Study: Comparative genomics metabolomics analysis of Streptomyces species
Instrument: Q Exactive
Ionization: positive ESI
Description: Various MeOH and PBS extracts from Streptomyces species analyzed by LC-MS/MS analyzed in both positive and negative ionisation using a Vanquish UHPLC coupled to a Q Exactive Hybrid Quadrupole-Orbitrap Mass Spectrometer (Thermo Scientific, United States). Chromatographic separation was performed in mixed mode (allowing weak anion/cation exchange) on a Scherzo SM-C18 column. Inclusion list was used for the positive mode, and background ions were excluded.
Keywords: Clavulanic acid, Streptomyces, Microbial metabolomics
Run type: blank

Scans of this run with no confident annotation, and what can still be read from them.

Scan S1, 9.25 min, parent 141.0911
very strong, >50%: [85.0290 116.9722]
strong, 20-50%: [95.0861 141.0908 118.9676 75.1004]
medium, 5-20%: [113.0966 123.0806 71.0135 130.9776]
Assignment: Neutral losses: H2O to 123.0806, CO to 113.0966, CH2O2 to 95.0861, C4H8 to 85.0290. Ion C8H13O2+, likely [M+H]+ of C8H12O2; structure open. Estimated probability 0.77.

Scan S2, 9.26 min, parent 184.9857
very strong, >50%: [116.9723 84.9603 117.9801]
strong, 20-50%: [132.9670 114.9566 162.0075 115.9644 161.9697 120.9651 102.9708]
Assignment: Reads as inorganic or metal-containing ion. Estimated probability 0.80.

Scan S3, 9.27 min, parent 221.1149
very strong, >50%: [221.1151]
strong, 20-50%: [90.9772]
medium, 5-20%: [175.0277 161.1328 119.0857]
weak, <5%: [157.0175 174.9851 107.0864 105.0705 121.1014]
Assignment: No formula scored well. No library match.

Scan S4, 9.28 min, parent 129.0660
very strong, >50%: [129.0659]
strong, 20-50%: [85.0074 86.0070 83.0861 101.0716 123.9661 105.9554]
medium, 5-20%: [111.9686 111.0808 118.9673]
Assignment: Neutral losses: CO to 101.0716. Ion formula probably C5H9N2O2+. This spectrum alone may not be enough to confirm it. Much of the strong signal is not assigned to this ion.

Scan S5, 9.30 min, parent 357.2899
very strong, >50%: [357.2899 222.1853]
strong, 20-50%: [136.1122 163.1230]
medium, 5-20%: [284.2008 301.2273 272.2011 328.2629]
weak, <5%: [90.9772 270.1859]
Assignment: Fragment formulas: 272.2011 C18H26NO+, 222.1853 C14H24NO+, 163.1230 C10H15N2+, 136.1122 C9H14N+. Ion C23H37N2O+, likely [M+H]+ of C23H36N2O; structure open. Estimated probability 0.79.
Chance of each structure for C23H36N2O [M+H]+: OCCCCC1C2CCCN3CCCC(CN1CCc1ccccc1)C23 (0.20); Cc1ccc(CN2CC3CCCN4CCCC(C2CCCCO)C34)cc1 (0.07); none of these (0.73)

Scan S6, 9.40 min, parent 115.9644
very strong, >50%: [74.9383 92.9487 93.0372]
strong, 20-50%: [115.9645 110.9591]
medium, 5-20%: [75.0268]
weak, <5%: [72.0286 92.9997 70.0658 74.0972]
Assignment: Reads as inorganic or metal-containing ion. Estimated probability 0.80.

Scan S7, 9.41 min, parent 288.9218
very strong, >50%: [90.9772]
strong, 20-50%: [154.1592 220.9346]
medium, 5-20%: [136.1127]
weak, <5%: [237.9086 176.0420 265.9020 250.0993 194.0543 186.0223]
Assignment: No formula scored well. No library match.

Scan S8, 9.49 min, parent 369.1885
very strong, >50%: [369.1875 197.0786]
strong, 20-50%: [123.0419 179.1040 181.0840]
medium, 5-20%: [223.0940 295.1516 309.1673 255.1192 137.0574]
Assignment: No formula scored well. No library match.

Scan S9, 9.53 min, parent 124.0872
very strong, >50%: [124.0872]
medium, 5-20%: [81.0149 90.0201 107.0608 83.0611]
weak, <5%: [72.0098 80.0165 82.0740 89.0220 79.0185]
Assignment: Neutral losses: NH3 to 107.0608. Peaks explained: 107.0608 C6H7N2+, 83.0611 C4H7N2+. Ion formula probably C6H10N3+.

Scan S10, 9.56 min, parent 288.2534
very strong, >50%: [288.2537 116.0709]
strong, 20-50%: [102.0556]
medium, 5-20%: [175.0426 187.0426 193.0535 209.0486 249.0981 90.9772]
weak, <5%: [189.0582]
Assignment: [M+H]+ of C16H33NO3; probably 2-(dodecylamino)-3-hydroxybutanoic acid, CCCCCCCCCCCCNC(C(=O)O)C(C)O or a near isomer. A better scan would help confirm this. Estimated probability 0.75.
Chance of each structure for C16H33NO3 [M+H]+: 2-(dodecylamino)-3-hydroxybutanoic acid, CCCCCCCCCCCCNC(C(=O)O)C(C)O (0.32); 3-[2-hydroxydodecyl(methyl)amino]propanoic acid, CCCCCCCCCCC(O)CN(C)CCC(=O)O (0.06); none of these (0.62)

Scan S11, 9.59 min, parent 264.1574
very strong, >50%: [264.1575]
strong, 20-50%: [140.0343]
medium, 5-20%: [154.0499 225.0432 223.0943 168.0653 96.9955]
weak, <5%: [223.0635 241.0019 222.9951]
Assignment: No formula scored well. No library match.

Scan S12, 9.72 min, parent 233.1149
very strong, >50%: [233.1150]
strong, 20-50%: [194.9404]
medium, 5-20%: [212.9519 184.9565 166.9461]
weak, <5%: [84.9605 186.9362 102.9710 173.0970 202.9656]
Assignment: Reads as inorganic or metal-containing ion. Estimated probability 0.80.

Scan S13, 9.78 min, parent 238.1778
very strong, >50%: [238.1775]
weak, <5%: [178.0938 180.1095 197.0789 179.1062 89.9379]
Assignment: Neutral losses: C3H9N to 179.1062. Ion formula probably C12H25NNaO2+. This ion alone may not settle the call.

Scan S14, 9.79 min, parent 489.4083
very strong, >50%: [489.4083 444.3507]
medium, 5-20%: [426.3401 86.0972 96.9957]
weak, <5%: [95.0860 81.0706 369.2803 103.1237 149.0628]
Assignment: Candidate ion formulas, none certain: C27H57N2O3S+ 0.24. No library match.

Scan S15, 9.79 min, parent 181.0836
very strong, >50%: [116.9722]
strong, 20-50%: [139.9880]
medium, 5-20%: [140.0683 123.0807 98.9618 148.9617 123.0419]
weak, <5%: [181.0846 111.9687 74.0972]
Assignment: Ion formula probably C8H14NaO3+. This spectrum alone may not be enough to confirm it. Much of the strong signal is not assigned to this ion.

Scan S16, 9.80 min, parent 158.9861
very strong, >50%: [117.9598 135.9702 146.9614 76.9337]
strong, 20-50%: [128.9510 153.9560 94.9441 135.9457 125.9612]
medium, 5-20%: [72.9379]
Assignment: Reads as inorganic or metal-containing ion. Estimated probability 0.80.

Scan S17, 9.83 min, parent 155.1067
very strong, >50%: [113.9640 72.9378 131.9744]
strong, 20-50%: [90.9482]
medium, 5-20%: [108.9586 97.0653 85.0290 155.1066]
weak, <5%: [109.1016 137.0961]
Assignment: Fragment formulas: 97.0653 C6H9O+, 85.0290 C4H5O2+. Ion C9H15O2+, likely [M+H]+ of C9H14O2; structure open. Much of the strong signal is not assigned to this ion.

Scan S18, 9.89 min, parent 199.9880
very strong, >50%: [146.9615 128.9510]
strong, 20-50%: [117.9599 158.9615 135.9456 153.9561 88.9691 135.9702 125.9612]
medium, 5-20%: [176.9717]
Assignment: Reads as inorganic or metal-containing ion. Estimated probability 0.80.

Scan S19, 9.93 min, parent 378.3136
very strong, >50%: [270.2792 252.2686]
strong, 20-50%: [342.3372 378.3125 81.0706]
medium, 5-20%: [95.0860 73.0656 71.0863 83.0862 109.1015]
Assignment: No formula scored well. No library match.

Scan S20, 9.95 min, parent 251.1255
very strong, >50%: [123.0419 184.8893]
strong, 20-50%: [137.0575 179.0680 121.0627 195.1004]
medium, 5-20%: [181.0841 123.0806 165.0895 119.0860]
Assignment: Peaks explained: 137.0575 C6H10NaO2+, 123.0419 C5H8NaO2+. Ion formula probably C12H20NaO4+. Estimated probability 0.59.

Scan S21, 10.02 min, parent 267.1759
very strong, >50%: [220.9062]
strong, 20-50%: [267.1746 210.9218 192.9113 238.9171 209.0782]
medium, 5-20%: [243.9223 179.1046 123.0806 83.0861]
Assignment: No formula scored well. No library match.

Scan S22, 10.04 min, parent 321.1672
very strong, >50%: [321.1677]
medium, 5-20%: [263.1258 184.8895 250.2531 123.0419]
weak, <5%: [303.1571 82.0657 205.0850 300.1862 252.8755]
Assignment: Neutral losses: H2O to 303.1571. No formula scored well. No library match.

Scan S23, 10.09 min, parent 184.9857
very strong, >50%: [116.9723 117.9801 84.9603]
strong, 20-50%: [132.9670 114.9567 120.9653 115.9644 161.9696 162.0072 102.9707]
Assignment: Reads as inorganic or metal-containing ion. Estimated probability 0.80.

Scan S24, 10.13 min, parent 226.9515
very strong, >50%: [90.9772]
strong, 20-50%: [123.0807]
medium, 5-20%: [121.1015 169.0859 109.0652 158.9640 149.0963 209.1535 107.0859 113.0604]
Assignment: No formula scored well. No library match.

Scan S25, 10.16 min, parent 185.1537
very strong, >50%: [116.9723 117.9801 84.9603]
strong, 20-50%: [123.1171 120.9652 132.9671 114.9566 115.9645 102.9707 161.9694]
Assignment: The ion is C11H21O2+. This ion alone may not settle the call. Much of the strong signal is not assigned to this ion.

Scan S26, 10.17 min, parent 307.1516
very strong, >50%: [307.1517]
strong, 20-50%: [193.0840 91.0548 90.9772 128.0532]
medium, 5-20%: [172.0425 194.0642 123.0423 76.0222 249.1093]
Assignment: No formula scored well. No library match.

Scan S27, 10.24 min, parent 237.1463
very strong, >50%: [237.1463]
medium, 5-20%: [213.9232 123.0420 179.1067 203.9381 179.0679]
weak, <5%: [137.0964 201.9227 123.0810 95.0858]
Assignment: No formula scored well. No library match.

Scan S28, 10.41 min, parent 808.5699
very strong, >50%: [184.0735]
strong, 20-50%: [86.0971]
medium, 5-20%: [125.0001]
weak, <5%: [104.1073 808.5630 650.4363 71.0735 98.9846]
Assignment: Fragments: 184.0735 C5H15NO4P+, 125.0001 C2H6O4P+, 86.0971 C5H12N+. Tentatively CCCCCCCCCCCCCCCC(=O)OCC(COP(=O)([O-])OCC[N+](C)(C)C)OC(=O)CCCCCCCC1OOC(CCCCCCCC)O1 or a related isomer (C42H82NO11P, [M+H]+). Estimated probability 0.53.
Chance of each structure for C42H82NO11P [M+H]+: CCCCCCCCCCCCCCCC(=O)OCC(COP(=O)([O-])OCC[N+](C)(C)C)OC(=O)CCCCCCCC1OOC(CCCCCCCC)O1 (0.33); none of these (0.67)

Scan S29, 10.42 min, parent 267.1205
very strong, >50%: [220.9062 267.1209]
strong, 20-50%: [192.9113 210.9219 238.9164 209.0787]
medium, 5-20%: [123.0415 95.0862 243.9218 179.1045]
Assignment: Peaks explained: 209.0787 C9H14NaO4+, 179.1045 C9H16NaO2+, 123.0415 C5H8NaO2+, 95.0862 C7H11+. Ion C12H20NaO5+, likely [M+Na]+ of C12H20O5; structure open.

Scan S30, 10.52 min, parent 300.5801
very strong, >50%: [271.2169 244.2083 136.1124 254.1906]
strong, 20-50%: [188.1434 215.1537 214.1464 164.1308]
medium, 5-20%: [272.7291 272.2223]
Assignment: No formula scored well. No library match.

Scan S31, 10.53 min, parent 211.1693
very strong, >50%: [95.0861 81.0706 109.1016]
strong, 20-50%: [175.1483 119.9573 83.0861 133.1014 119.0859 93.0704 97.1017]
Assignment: Neutral losses: 2 H2O to 175.1483. Assigned ions: 95.0861 C7H11+, 81.0706 C6H9+. Probably FA 13:1;O, C13H24O3, as [M+H-H2O]+. Estimated probability 0.71.

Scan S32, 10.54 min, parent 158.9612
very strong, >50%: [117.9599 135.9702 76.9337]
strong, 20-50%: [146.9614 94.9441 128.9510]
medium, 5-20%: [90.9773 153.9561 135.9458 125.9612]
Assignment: Reads as inorganic or metal-containing ion. Estimated probability 0.80.

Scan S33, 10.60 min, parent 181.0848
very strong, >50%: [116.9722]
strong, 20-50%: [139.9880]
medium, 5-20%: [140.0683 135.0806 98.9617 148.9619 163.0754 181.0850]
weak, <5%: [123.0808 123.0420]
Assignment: Fragments: 163.0754 C10H11O2+, 135.0806 C9H11O+, 123.0808 C8H11O+. Ion C10H13O3+, likely [M+H]+ of C10H12O3; structure open. Much of the strong signal is not assigned to this ion.

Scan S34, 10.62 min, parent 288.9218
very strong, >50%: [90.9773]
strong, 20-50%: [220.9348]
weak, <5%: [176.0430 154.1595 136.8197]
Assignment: Reads as inorganic or metal-containing ion. Estimated probability 0.65.
